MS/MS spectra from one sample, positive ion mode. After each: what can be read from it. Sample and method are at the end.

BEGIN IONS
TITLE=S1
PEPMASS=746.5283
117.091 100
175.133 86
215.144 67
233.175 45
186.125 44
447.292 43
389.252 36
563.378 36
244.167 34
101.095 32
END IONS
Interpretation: Fragments with one fitting formula: 117.091 C6H13O2+. Eluted at 8.4 min.

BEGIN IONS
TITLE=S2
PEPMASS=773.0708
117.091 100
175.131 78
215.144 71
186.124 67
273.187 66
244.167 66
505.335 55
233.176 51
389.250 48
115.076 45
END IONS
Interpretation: Fragments with one fitting formula: 115.076 C6H11O2+. Eluted at 8.6 min.

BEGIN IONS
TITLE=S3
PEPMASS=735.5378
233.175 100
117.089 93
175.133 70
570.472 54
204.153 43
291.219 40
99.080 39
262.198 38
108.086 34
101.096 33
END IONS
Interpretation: Fragments with one fitting formula: 101.096 C6H13O+, 99.080 C6H11O+. Eluted at 8.4 min.

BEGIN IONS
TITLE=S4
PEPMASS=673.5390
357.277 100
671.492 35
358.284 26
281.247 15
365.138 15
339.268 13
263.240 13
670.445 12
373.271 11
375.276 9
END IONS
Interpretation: Likely CCCCCCCCC=CCCCCCCCC(=O)OC1CCC2(C)C(C1)CC(O)C1C2CC(O)C2(C)C(C(C)CCC(=O)O)CCC12 or a close isomer (C42H72O6, [M+H]+). Class: Steroids and steroid derivatives. Confidence 0.75. Eluted at 8.6 min.
Peak assignments: 281.247 C18H33O2+ | 339.268 C24H35O+ | 357.277 C24H37O2+ | 358.284 C24H38O2+• | 373.271 C24H37O3+

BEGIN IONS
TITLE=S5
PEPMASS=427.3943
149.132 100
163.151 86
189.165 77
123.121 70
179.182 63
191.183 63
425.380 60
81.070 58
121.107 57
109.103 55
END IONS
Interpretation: Ion formula probably C30H51O+. Much of the strong signal is not assigned to this ion. Eluted at 8.6 min.

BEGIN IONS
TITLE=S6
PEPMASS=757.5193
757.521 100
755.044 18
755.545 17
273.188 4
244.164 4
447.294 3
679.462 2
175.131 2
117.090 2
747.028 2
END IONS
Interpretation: Ion formula probably C41H75NO9P+. The selected precursor is its M+1 isotope peak. Eluted at 8.4 min.

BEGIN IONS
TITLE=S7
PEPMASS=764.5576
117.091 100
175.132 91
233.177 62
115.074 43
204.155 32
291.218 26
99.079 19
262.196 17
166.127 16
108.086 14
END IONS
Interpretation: A weak lead: PC 36:4, C44H80NO8P, [M+H-H2O]+. A better scan would help confirm this. Confidence 0.68. Eluted at 8.6 min.
Peak assignments: 99.079 C6H11O+ | 115.074 C6H11O2+ | 117.091 C6H13O2+ | 175.132 C9H19O3+ | 233.177 C15H23NO+• | 291.218 C18H29NO2+•

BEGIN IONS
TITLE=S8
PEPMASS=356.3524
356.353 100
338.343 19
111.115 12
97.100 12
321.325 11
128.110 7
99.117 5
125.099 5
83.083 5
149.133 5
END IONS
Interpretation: Ion formula C22H46NO2+; adduct and structure open. Eluted at 8.4 min.

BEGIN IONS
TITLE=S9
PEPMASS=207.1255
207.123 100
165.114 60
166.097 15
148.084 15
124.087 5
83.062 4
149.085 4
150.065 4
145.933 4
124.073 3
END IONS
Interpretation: Likely formula C10H14N4O ([M+H]+, ion C10H15N4O+). Confidence 0.80. Eluted at 8.6 min.
Peak assignments: 124.087 C6H10N3+ (C4H5NO lost) | 150.065 C7H8N3O+ (C3H7N lost) | 165.114 C8H13N4+ (C2H2O lost) | 166.097 C8H12N3O+ (C2H3N lost) | 207.123 C10H15N4O+ precursor

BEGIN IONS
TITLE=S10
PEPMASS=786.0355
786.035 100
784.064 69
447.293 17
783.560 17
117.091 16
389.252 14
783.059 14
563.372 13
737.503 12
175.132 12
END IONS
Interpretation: Fragments with one fitting formula: 117.091 C6H13O2+. Eluted at 8.6 min.

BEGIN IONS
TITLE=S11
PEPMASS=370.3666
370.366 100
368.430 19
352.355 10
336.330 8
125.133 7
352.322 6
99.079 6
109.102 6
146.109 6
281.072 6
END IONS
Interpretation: Ion formula C23H48NO2+; adduct and structure open. A better scan would help confirm this. Eluted at 8.7 min.

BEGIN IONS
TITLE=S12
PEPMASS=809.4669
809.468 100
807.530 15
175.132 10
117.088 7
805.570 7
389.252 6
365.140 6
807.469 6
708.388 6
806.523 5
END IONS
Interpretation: Ion formula probably C43H69O14+. A better scan would help confirm this. Eluted at 8.7 min.

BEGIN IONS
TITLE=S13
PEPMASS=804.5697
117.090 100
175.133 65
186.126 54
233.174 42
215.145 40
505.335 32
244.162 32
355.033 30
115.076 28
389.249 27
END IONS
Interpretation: Fragments with one fitting formula: 115.076 C6H11O2+. Eluted at 8.7 min.

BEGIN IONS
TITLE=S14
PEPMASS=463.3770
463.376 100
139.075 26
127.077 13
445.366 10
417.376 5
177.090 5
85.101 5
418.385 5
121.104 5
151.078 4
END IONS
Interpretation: Ion formula probably C29H51O4+. Eluted at 8.5 min.

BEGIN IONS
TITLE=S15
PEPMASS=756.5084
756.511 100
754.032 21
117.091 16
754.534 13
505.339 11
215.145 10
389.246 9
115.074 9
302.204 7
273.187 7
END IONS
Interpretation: Fragments with one fitting formula: 117.091 C6H13O2+. Eluted at 8.5 min.

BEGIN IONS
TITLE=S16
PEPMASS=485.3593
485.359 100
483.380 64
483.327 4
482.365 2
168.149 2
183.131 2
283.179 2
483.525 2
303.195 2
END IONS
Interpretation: Ion formula probably C29H50NaO4+. This ion alone may not settle the call. Eluted at 8.5 min.

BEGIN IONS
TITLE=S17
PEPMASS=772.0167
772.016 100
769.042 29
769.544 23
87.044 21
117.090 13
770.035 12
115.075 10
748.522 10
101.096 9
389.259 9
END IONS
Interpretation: Fragments with one fitting formula: 101.096 C6H13O+, 87.044 C4H7O2+. Eluted at 8.7 min.

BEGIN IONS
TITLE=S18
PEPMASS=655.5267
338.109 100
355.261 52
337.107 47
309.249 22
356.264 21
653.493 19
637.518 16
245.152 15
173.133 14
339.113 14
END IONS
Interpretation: Ion formula probably C42H71O5+. Eluted at 8.6 min.

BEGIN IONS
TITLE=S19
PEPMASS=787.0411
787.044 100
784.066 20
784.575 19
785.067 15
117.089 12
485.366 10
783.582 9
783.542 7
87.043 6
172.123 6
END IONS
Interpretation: Fragments with one fitting formula: 87.043 C4H7O2+. Eluted at 8.5 min.

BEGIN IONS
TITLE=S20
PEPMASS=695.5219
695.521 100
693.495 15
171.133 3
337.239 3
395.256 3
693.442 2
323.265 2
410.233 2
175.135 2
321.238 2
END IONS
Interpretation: Ion formula C42H72NaO6+; adduct and structure open. This ion alone may not settle the call. Eluted at 8.6 min.

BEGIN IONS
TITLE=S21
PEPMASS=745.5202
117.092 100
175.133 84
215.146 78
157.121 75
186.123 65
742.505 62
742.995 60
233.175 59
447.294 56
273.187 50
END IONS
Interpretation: Unknown. Eluted at 8.5 min.

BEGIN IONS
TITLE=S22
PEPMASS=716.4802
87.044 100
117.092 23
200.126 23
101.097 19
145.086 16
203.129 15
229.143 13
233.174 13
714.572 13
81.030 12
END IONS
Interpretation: Fragments with one fitting formula: 87.044 C4H7O2+. Eluted at 8.6 min.

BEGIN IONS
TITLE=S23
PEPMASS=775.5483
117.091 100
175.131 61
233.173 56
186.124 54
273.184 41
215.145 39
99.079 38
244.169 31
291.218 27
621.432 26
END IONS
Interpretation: Fragments with one fitting formula: 117.091 C6H13O2+. Eluted at 8.5 min.

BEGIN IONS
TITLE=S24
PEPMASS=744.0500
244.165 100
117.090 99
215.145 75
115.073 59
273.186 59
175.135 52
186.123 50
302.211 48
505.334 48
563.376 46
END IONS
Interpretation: Not annotated. Eluted at 8.4 min.

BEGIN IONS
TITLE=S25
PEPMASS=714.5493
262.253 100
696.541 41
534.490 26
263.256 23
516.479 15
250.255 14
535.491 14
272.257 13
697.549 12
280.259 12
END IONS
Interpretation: A weak lead: HexCer 34:2;O3, C40H75NO9, [M+H]+. A better scan would help confirm this. Confidence 0.69. Eluted at 8.5 min.
Peak assignments: 262.253 C18H32N+ | 272.257 C16H34NO2+ | 516.479 C34H62NO2+ | 696.541 C40H74NO8+ (H2O lost) | 697.549 C40H75NO8+•

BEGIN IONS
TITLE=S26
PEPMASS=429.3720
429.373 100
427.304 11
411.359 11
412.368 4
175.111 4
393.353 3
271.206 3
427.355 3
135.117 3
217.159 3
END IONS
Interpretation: Ion formula C29H49O2+; adduct and structure open. Confidence 0.99. Eluted at 8.5 min.
Peak assignments: 135.117 C10H15+ | 175.111 C12H15O+ | 217.159 C15H21O+ | 271.206 C19H27O+ | 411.359 C29H47O+ (H2O lost) | 412.368 C29H48O+• | 429.373 C29H49O2+ precursor

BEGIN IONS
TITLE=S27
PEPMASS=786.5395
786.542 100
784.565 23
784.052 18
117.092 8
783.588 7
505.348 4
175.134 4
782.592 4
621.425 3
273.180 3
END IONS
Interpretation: Ion formula probably C46H77NO7P+. A better scan would help confirm this. Eluted at 8.5 min.

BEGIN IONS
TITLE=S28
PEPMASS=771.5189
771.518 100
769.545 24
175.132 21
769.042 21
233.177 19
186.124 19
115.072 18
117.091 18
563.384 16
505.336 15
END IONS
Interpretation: Fragments with one fitting formula: 117.091 C6H13O2+. Eluted at 8.7 min.

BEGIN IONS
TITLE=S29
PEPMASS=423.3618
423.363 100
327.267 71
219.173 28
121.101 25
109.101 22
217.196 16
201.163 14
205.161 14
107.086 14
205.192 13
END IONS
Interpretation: Likely formula C30H46O ([M+H]+, ion C30H47O+). Confidence 0.82. Eluted at 8.4 min.
Peak assignments: 107.086 C8H11+ | 109.101 C8H13+ | 121.101 C9H13+ | 201.163 C15H21+ | 219.173 C15H23O+ | 327.267 C23H35O+ (C7H12 lost) | 423.363 C30H47O+ precursor

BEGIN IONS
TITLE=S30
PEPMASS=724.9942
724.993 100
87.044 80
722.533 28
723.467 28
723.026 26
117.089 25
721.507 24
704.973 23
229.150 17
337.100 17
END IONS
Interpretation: Fragments with one fitting formula: 87.044 C4H7O2+. Eluted at 8.6 min.

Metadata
Sample origin: Homo sapiens
Mass spectrometer: maXis
Sample: material: feces
Study: Danone fermentation study
Keywords: fecal, fermentation, fermented foods
Repository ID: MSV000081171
